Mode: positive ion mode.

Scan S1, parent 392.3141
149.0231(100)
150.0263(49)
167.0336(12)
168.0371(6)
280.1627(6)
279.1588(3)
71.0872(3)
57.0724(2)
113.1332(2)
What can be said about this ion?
Ion formula probably C24H42NO3+. This spectrum alone may not be enough to confirm it. Eluted at 16.9 min.
Peak assignments: 149.0231 C8H5O3+

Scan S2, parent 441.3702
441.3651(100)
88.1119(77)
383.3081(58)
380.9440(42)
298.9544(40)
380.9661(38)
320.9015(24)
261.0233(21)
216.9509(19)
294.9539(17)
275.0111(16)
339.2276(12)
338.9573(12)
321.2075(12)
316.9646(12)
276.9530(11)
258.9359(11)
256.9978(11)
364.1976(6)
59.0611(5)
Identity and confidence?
Fragments with one fitting formula: 88.1119 C5H14N+, 59.0611 C2H7N2+. Eluted at 16.9 min.

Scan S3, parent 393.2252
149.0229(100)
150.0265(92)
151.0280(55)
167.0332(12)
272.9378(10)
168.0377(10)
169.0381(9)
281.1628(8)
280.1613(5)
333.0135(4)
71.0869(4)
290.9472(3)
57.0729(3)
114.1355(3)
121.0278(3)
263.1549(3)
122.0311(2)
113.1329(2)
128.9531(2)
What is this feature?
Ion formula probably C22H33O6+. A better scan would help confirm this. Eluted at 17.0 min.

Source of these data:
Study design: Plasma lipidomics of patients with metabolic syndrome across several clinic visits, compared with control subjects. Pooled plasma, experiment pools and lipid standards serve as quality controls.
Run type: pooled QC
Study: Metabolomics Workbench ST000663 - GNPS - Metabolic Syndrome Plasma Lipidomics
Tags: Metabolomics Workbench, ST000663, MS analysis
